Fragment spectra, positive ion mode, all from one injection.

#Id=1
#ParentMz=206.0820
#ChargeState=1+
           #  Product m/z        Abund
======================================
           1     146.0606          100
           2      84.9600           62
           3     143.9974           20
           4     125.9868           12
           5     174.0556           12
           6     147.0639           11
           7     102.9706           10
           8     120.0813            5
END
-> Probably not a sample metabolite as such: calcium adduct ion, CaC5H16N3O3+. (p = 0.82). Elutes at 2.7 min.

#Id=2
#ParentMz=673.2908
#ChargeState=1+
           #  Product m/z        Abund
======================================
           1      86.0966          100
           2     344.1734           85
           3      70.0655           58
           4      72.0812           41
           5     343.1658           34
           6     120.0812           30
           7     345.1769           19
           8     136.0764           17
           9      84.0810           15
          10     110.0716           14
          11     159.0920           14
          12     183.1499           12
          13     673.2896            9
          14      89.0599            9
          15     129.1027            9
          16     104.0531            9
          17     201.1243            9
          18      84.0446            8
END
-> Fragments with one fitting formula: 159.0920 C10H11N2+, 136.0764 C8H10NO+, 129.1027 C6H13N2O+, 120.0812 C8H10N+, 110.0716 C5H8N3+, 89.0599 C4H9O2+, 86.0966 C5H12N+, 84.0810 C5H10N+, 84.0446 C4H6NO+, 72.0812 C4H10N+, 70.0655 C4H8N+. Elutes at 2.8 min.

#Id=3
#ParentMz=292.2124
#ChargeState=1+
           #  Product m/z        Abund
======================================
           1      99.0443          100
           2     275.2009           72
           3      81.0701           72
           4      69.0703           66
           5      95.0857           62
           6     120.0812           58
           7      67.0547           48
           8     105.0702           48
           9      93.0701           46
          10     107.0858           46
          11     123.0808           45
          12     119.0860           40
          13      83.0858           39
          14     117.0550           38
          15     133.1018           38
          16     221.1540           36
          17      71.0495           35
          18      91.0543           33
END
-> Ion formula probably C14H30NO5+. This ion alone may not settle the call. (p = 0.85). Elutes at 2.9 min.
Peak assignments: 221.1540: C14H21O2+ (loss of H9NO3); 133.1018: C10H13+ (loss of C4H17NO5); 123.0808: C8H11O+ (loss of C6H19NO4); 120.0812: C8H10N+ (loss of C6H20O5); 119.0860: C9H11+ (loss of C5H19NO5); 117.0550: C5H9O3+ (loss of C9H21NO2); 107.0858: C8H11+ (loss of C6H19NO5); 105.0702: C8H9+ (loss of C6H21NO5); 99.0443: C5H7O2+ (loss of C9H23NO3); 95.0857: C7H11+ (loss of C7H19NO5); 93.0701: C7H9+ (loss of C7H21NO5); 91.0543: C7H7+; 83.0858: C6H11+; 81.0701: C6H9+; 71.0495: C4H7O+; 69.0703: C5H9+; 67.0547: C5H7+

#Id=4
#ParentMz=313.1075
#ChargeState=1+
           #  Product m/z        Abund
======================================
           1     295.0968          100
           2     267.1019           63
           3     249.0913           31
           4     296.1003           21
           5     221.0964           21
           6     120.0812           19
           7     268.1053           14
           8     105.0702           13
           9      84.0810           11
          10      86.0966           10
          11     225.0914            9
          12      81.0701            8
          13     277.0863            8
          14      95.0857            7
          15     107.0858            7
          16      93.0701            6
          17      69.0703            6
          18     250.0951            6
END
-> Losses from the precursor: H2O to 295.0968, CH2O2 to 267.1019, CH2O2 + H2O to 249.0913. Fragments with one fitting formula: 120.0812 C8H10N+, 107.0858 C8H11+, 105.0702 C8H9+, 95.0857 C7H11+, 93.0701 C7H9+, 86.0966 C5H12N+, 84.0810 C5H10N+, 81.0701 C6H9+, 69.0703 C5H9+. Elutes at 2.9 min.

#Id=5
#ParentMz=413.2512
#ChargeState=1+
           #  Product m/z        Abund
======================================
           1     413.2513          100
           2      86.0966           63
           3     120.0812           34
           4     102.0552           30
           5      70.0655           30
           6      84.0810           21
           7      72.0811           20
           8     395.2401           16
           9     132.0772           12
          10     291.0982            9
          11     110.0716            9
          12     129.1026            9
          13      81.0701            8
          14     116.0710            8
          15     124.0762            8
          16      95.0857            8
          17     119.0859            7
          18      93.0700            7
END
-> Ranked ion formulas (unconfirmed): C18H33N6O5+ (92% of fragment height). If right, neutral C18H32N6O5, [M+H]+. Assuming C18H33N6O5+: main product ions: 395.2401 C18H31N6O4+, 132.0772 C4H10N3O2+, 129.1026 C6H13N2O+, 124.0762 C7H10NO+, 120.0812 C8H10N+, 119.0859 C9H11+, 116.0710 C5H10NO2+, 110.0716 C5H8N3+, 102.0552 C4H8NO2+, 95.0857 C7H11+, 93.0700 C7H9+, 86.0966 C5H12N+, 84.0810 C5H10N+, 81.0701 C6H9+, 72.0811 C4H10N+, 70.0655 C4H8N+. Losses from the precursor: H2O to 395.2401. Elutes at 2.9 min.

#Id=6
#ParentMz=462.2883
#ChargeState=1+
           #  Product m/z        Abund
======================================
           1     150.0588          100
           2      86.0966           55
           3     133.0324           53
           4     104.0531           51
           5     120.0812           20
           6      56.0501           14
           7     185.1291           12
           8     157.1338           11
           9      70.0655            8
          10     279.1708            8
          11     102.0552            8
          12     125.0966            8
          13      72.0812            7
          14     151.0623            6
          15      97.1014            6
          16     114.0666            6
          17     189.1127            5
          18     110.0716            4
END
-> Fragments with one fitting formula: 157.1338 C8H17N2O+, 125.0966 C8H13O+, 120.0812 C8H10N+, 114.0666 C4H8N3O+, 102.0552 C4H8NO2+, 97.1014 C7H13+, 86.0966 C5H12N+, 72.0812 C4H10N+, 70.0655 C4H8N+, 56.0501 C3H6N+. Elutes at 2.9 min.

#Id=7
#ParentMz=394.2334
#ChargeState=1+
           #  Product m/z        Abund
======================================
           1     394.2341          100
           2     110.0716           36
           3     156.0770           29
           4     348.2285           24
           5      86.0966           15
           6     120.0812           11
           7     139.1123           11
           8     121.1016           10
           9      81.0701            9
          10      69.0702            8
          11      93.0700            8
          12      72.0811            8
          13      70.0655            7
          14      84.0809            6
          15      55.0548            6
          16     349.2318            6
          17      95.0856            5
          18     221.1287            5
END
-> Ranked ion formulas (unconfirmed): C20H32N3O5+ (96% of fragment height). If right, neutral C20H31N3O5, [M+H]+. Assuming C20H32N3O5+: fragments: 348.2285 C19H30N3O3+, 221.1287 C12H17N2O2+, 156.0770 C6H10N3O2+, 139.1123 C9H15O+, 121.1016 C9H13+, 120.0812 C8H10N+, 110.0716 C5H8N3+, 95.0856 C7H11+, 93.0700 C7H9+, 86.0966 C5H12N+, 84.0809 C5H10N+, 81.0701 C6H9+, 72.0811 C4H10N+, 70.0655 C4H8N+, 69.0702 C5H9+, 55.0548 C4H7+. Losses from the precursor: CH2O2 to 348.2285. Elutes at 2.9 min.

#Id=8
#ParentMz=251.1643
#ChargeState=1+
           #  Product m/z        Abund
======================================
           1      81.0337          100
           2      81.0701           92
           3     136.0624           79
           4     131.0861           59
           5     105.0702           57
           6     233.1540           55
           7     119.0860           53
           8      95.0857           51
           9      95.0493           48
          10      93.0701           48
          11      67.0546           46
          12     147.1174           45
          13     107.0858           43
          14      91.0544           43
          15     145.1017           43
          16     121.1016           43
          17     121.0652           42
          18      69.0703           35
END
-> Losses from the precursor: H2O to 233.1540. Fragments with one fitting formula: 147.1174 C11H15+, 145.1017 C11H13+, 131.0861 C10H11+, 121.1016 C9H13+, 121.0652 C8H9O+, 119.0860 C9H11+, 107.0858 C8H11+, 105.0702 C8H9+, 95.0857 C7H11+, 95.0493 C6H7O+, 93.0701 C7H9+, 91.0544 C7H7+, 81.0701 C6H9+, 81.0337 C5H5O+, 69.0703 C5H9+, 67.0546 C5H7+. Elutes at 3.0 min.

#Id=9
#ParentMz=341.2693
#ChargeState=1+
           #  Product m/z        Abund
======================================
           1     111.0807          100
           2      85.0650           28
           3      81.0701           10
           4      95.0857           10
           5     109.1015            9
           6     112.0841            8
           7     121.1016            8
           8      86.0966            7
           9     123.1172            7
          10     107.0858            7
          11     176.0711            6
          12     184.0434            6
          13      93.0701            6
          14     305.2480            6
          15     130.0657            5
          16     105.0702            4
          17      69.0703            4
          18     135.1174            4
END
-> Ion C20H37O4+, likely [M+H]+ of C20H36O4; structure open. (p = 0.86). Elutes at 3.0 min.
Peak assignments: 305.2480: C20H33O2+ (loss of 2 H2O); 135.1174: C10H15+; 123.1172: C9H15+; 121.1016: C9H13+; 111.0807: C7H11O+; 109.1015: C8H13+; 107.0858: C8H11+; 105.0702: C8H9+; 95.0857: C7H11+; 93.0701: C7H9+; 85.0650: C5H9O+; 81.0701: C6H9+; 69.0703: C5H9+

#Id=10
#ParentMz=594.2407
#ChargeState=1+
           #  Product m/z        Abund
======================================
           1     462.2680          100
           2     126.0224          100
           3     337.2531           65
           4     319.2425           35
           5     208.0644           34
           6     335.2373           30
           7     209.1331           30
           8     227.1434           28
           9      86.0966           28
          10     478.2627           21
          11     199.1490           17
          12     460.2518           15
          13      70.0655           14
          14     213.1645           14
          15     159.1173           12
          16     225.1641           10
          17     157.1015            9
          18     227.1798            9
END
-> Ion formula probably C26H44NO10S2+. (p = 0.64). Elutes at 3.0 min.
Possible structures for C26H43NO10S2 [M+H]+ (probability): CC(CCC(=O)NCCS(=O)(=O)O)C1CCC2C3C(O)C=C4CC(OS(=O)(=O)O)CCC4(C)C3CC(O)C12C, p=0.30; something else, p=0.70
Peak assignments: 460.2518: C23H40O7S+•; 337.2531: C24H33O+; 335.2373: C24H31O+; 319.2425: C24H31+; 227.1798: C17H23+; 227.1434: C16H19O+; 225.1641: C17H21+; 213.1645: C16H21+; 209.1331: C16H17+; 208.0644: C7H14NO4S+; 199.1490: C15H19+; 159.1173: C12H15+; 157.1015: C12H13+; 126.0224: C2H8NO3S+; 86.0966: C5H12N+; 70.0655: C4H8N+

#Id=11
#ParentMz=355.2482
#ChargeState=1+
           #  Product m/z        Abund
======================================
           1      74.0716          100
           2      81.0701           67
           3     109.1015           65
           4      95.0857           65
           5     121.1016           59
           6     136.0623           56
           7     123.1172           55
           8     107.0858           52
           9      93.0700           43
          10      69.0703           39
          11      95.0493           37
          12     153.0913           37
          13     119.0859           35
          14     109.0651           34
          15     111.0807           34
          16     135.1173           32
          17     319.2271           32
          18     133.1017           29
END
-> Losses from the precursor: 2 H2O to 319.2271. Fragments with one fitting formula: 136.0623 C5H6N5+, 135.1173 C10H15+, 133.1017 C10H13+, 123.1172 C9H15+, 121.1016 C9H13+, 119.0859 C9H11+, 111.0807 C7H11O+, 109.1015 C8H13+, 109.0651 C7H9O+, 107.0858 C8H11+, 95.0857 C7H11+, 95.0493 C6H7O+, 93.0700 C7H9+, 81.0701 C6H9+, 74.0716 C2H8N3+, 69.0703 C5H9+. Elutes at 3.0 min.

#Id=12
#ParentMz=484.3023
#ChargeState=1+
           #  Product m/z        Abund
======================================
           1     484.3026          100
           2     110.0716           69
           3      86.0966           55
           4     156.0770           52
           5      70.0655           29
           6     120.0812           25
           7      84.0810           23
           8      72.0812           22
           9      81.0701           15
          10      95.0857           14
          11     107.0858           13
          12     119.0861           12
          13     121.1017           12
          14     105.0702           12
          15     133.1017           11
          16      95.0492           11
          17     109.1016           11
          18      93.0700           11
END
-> Ion C24H42N3O7+, likely [M+H]+ of C24H41N3O7; structure open. Likely class: Carboxylic acids and derivatives. A better scan would help confirm this. (p = 0.77). Elutes at 3.1 min.
Peak assignments: 484.3026: precursor; 156.0770: C6H10N3O2+; 133.1017: C10H13+; 121.1017: C9H13+; 120.0812: C8H10N+; 119.0861: C9H11+; 110.0716: C5H8N3+; 109.1016: C8H13+; 107.0858: C8H11+; 105.0702: C8H9+; 95.0857: C7H11+; 95.0492: C6H7O+; 93.0700: C7H9+; 86.0966: C5H12N+; 84.0810: C5H10N+; 81.0701: C6H9+; 72.0812: C4H10N+; 70.0655: C4H8N+

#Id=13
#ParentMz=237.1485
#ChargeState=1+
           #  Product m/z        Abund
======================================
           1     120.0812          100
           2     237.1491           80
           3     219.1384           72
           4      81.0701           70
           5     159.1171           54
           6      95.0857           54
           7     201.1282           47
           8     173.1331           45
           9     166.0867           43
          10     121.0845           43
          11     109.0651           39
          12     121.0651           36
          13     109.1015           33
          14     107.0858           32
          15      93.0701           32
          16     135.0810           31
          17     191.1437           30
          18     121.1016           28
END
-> Losses from the precursor: H2O to 219.1384, 2 H2O to 201.1282, CH2O2 to 191.1437, CH2O2 + H2O to 173.1331. Fragments with one fitting formula: 173.1331 C13H17+, 159.1171 C12H15+, 135.0810 C9H11O+, 121.1016 C9H13+, 121.0651 C8H9O+, 109.1015 C8H13+, 109.0651 C7H9O+, 107.0858 C8H11+, 95.0857 C7H11+, 93.0701 C7H9+, 81.0701 C6H9+. Elutes at 3.1 min.

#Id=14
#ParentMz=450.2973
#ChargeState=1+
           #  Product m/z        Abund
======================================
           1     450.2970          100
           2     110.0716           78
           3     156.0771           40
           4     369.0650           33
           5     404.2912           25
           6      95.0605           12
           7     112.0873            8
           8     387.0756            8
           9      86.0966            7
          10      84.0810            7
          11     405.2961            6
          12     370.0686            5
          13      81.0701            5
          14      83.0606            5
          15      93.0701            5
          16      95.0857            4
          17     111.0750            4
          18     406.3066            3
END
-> Ion formula probably C24H40N3O5+. (p = 0.53). Elutes at 3.3 min.
Peak assignments: 450.2970: precursor; 406.3066: C23H40N3O3+ (loss of CO2); 404.2912: C23H38N3O3+ (loss of CH2O2); 156.0771: C6H10N3O2+; 112.0873: C5H10N3+; 110.0716: C5H8N3+; 95.0857: C7H11+; 95.0605: C5H7N2+; 93.0701: C7H9+; 86.0966: C5H12N+; 84.0810: C5H10N+; 83.0606: C4H7N2+; 81.0701: C6H9+

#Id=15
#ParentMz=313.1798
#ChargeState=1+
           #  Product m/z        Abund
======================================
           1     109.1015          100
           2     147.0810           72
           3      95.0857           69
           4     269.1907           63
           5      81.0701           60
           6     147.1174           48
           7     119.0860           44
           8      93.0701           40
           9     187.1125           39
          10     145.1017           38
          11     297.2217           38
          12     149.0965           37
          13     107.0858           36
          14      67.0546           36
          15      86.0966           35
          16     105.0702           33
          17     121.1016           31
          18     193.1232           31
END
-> Losses from the precursor: CO2 to 269.1907. Fragments with one fitting formula: 149.0965 C10H13O+, 147.1174 C11H15+, 145.1017 C11H13+, 121.1016 C9H13+, 119.0860 C9H11+, 109.1015 C8H13+, 107.0858 C8H11+, 105.0702 C8H9+, 95.0857 C7H11+, 93.0701 C7H9+, 86.0966 C5H12N+, 81.0701 C6H9+, 67.0546 C5H7+. Elutes at 3.4 min.

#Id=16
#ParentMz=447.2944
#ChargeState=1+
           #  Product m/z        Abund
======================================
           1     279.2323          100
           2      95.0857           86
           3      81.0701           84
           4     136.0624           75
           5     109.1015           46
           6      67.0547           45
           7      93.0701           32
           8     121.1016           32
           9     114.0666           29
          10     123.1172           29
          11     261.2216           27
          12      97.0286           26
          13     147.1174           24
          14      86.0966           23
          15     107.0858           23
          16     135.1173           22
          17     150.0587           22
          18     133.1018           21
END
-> Fragments with one fitting formula: 147.1174 C11H15+, 136.0624 C5H6N5+, 135.1173 C10H15+, 133.1018 C10H13+, 123.1172 C9H15+, 121.1016 C9H13+, 114.0666 C4H8N3O+, 109.1015 C8H13+, 107.0858 C8H11+, 97.0286 C5H5O2+, 95.0857 C7H11+, 93.0701 C7H9+, 86.0966 C5H12N+, 81.0701 C6H9+, 67.0547 C5H7+. Elutes at 3.4 min.

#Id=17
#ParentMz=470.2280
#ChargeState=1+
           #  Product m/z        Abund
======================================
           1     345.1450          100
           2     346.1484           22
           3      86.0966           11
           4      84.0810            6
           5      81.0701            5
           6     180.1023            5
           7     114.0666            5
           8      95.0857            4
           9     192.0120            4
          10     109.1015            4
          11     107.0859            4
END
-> Fragments with one fitting formula: 86.0966 C5H12N+, 84.0810 C5H10N+, 81.0701 C6H9+. Elutes at 3.4 min.

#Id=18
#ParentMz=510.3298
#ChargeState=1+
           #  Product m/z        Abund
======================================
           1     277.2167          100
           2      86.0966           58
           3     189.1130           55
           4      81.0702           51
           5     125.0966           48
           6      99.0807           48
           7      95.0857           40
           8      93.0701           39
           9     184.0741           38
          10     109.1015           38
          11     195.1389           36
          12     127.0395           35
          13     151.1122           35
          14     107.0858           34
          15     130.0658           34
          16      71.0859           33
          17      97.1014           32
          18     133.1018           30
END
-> Fragments with one fitting formula: 151.1122 C10H15O+, 133.1018 C10H13+, 130.0658 C9H8N+, 127.0395 C6H7O3+, 125.0966 C8H13O+, 109.1015 C8H13+, 107.0858 C8H11+, 99.0807 C6H11O+, 97.1014 C7H13+, 95.0857 C7H11+, 93.0701 C7H9+, 86.0966 C5H12N+, 81.0702 C6H9+, 71.0859 C5H11+. Elutes at 3.4 min.

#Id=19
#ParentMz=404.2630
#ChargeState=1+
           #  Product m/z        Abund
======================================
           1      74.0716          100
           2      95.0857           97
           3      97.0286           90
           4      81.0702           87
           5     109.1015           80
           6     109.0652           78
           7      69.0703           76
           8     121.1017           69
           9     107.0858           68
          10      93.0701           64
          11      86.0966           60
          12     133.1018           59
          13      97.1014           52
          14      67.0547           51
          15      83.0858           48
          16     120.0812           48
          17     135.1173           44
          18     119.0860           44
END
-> The ion is C20H38NO7+. (p = 0.99). Elutes at 3.5 min.
Peak assignments: 135.1173: C10H15+; 133.1018: C10H13+; 121.1017: C9H13+; 119.0860: C9H11+; 109.1015: C8H13+; 109.0652: C7H9O+; 107.0858: C8H11+; 97.1014: C7H13+; 97.0286: C5H5O2+; 95.0857: C7H11+; 93.0701: C7H9+; 83.0858: C6H11+; 81.0702: C6H9+; 69.0703: C5H9+; 67.0547: C5H7+

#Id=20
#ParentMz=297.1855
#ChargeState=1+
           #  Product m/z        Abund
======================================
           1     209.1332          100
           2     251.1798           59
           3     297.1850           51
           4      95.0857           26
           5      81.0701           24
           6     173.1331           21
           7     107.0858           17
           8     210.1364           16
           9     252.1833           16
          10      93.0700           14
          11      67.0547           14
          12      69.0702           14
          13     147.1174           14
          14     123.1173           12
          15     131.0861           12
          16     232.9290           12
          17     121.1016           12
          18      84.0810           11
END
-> Losses from the precursor: CH2O2 to 251.1798. Fragments with one fitting formula: 173.1331 C13H17+, 147.1174 C11H15+, 131.0861 C10H11+, 123.1173 C9H15+, 121.1016 C9H13+, 107.0858 C8H11+, 95.0857 C7H11+, 93.0700 C7H9+, 84.0810 C5H10N+, 81.0701 C6H9+, 69.0702 C5H9+, 67.0547 C5H7+. Elutes at 3.5 min.

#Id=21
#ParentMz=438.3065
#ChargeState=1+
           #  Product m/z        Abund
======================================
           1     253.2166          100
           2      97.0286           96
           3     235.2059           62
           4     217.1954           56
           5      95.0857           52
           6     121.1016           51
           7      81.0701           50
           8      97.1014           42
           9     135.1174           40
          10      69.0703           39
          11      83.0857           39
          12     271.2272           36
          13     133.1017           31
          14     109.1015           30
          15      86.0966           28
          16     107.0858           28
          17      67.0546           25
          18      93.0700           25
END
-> Ion formula probably C21H44NO8+. This ion alone may not settle the call. (p = 0.51). Elutes at 3.5 min.
Peak assignments: 271.2272: C16H31O3+ (loss of C5H13NO5); 235.2059: C16H27O+; 217.1954: C16H25+; 135.1174: C10H15+; 133.1017: C10H13+; 121.1016: C9H13+; 109.1015: C8H13+; 107.0858: C8H11+; 97.1014: C7H13+; 97.0286: C5H5O2+; 95.0857: C7H11+; 93.0700: C7H9+; 86.0966: C5H12N+; 83.0857: C6H11+; 81.0701: C6H9+; 69.0703: C5H9+; 67.0546: C5H7+

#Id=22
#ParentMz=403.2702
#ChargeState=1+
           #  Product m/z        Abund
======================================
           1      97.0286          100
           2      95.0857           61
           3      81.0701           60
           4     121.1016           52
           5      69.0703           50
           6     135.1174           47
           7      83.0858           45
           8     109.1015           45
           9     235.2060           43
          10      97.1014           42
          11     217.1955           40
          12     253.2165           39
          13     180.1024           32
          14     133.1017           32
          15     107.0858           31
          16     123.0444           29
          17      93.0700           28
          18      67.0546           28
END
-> Ranked ion formulas (unconfirmed): C22H35N4O3+ (100% of fragment height). Fragments with one fitting formula: 135.1174 C10H15+, 133.1017 C10H13+, 123.0444 C7H7O2+, 121.1016 C9H13+, 109.1015 C8H13+, 107.0858 C8H11+, 97.1014 C7H13+, 97.0286 C5H5O2+, 95.0857 C7H11+, 93.0700 C7H9+, 83.0858 C6H11+, 81.0701 C6H9+, 69.0703 C5H9+, 67.0546 C5H7+. Elutes at 3.5 min.

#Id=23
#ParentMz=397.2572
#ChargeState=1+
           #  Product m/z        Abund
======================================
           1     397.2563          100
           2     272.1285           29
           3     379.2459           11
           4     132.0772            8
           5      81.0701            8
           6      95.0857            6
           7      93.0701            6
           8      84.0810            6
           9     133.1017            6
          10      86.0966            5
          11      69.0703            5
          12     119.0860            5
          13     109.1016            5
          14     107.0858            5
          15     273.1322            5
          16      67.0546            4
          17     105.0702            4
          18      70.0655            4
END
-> Fragments with one fitting formula: 133.1017 C10H13+, 119.0860 C9H11+, 109.1016 C8H13+, 107.0858 C8H11+, 105.0702 C8H9+, 95.0857 C7H11+, 93.0701 C7H9+, 86.0966 C5H12N+, 84.0810 C5H10N+, 81.0701 C6H9+, 70.0655 C4H8N+, 69.0703 C5H9+, 67.0546 C5H7+. Elutes at 3.5 min.

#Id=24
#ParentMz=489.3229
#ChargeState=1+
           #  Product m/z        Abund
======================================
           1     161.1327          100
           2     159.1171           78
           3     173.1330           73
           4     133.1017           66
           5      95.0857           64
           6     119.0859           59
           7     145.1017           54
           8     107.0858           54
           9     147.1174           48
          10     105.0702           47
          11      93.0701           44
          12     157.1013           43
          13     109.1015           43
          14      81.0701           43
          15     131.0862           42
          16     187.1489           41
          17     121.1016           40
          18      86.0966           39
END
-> Fragments with one fitting formula: 173.1330 C13H17+, 161.1327 C12H17+, 159.1171 C12H15+, 157.1013 C12H13+, 147.1174 C11H15+, 145.1017 C11H13+, 133.1017 C10H13+, 131.0862 C10H11+, 121.1016 C9H13+, 119.0859 C9H11+, 109.1015 C8H13+, 107.0858 C8H11+, 105.0702 C8H9+, 95.0857 C7H11+, 93.0701 C7H9+, 86.0966 C5H12N+, 81.0701 C6H9+. Elutes at 3.5 min.

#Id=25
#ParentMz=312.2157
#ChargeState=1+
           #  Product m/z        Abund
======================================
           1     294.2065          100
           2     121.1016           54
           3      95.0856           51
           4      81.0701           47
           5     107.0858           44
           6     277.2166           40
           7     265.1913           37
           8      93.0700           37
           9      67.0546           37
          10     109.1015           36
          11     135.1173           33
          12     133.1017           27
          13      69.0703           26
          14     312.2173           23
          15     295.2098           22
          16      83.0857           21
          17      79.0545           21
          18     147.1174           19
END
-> Ion formula probably C17H30NO4+. (p = 0.80). Elutes at 3.5 min.
Peak assignments: 312.2173: precursor; 294.2065: C17H28NO3+ (loss of H2O); 147.1174: C11H15+ (loss of C6H15NO4); 135.1173: C10H15+ (loss of C7H15NO4); 133.1017: C10H13+ (loss of C7H17NO4); 121.1016: C9H13+ (loss of C8H17NO4); 109.1015: C8H13+; 107.0858: C8H11+; 95.0856: C7H11+; 93.0700: C7H9+; 83.0857: C6H11+; 81.0701: C6H9+; 79.0545: C6H7+; 69.0703: C5H9+; 67.0546: C5H7+

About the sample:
Sample origin: Mus musculus
Acquired on: Q Exactive
Preparation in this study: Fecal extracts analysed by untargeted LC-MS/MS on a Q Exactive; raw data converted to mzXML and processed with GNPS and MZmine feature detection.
Material: feces
Data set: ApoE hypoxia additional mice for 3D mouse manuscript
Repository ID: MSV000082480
